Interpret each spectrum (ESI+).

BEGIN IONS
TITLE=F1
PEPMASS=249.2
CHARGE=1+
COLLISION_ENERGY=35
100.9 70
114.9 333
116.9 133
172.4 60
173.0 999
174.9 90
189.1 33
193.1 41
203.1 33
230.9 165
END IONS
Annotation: Ion formula probably C13H29O4+. This spectrum alone may not be enough to confirm it. Observed at 3452 s.

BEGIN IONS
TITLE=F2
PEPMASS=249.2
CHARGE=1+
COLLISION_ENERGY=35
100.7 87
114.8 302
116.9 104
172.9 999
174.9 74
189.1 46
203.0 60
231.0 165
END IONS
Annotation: Ion formula probably C13H29O4+. This spectrum alone may not be enough to confirm it. Observed at 3481 s.

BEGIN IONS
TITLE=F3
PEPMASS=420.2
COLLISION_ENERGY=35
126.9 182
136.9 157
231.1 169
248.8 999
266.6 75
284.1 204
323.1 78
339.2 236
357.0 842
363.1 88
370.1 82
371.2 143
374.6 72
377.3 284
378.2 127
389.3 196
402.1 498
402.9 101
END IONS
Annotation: Ion formula probably C19H34NO9+. This spectrum alone may not be enough to confirm it. Observed at 3473 s.

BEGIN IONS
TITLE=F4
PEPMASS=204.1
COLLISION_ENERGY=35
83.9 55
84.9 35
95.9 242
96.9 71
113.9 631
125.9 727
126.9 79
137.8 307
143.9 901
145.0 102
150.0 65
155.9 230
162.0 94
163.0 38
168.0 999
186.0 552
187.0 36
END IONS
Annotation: Ion formula probably C8H14NO5+. This spectrum alone may not be enough to confirm it. Observed at 3470 s.

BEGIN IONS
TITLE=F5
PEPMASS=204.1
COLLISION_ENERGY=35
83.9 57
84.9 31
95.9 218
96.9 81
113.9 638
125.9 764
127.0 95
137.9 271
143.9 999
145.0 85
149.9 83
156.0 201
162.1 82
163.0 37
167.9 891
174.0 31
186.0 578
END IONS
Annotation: Ion formula probably C8H14NO5+. This spectrum alone may not be enough to confirm it. Observed at 3449 s.

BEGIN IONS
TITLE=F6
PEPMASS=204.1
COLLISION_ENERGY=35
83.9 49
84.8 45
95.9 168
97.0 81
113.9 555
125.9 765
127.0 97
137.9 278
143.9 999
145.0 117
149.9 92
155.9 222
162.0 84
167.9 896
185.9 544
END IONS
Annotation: Ion formula probably C8H14NO5+. This spectrum alone may not be enough to confirm it. Observed at 3478 s.

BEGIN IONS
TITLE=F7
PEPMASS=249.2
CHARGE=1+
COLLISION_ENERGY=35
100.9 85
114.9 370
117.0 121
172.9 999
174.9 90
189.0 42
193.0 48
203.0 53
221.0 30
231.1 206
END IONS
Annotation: Ion formula probably C13H29O4+. This spectrum alone may not be enough to confirm it. Observed at 3455 s.

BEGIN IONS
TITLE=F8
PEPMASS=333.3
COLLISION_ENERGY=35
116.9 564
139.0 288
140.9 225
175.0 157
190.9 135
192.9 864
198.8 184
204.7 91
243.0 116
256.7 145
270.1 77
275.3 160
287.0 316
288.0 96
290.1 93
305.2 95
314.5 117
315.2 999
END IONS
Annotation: Ion formula probably C19H41O4+. This spectrum alone may not be enough to confirm it. Observed at 3479 s.

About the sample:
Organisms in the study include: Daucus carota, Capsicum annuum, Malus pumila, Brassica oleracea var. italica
Instrument: LTQ-FT (Thermo Fisher Scientific)
Sample metadata: isolate: KDRI2022_SE62_KP003; organism: Daucus carota; tissue: root
Title: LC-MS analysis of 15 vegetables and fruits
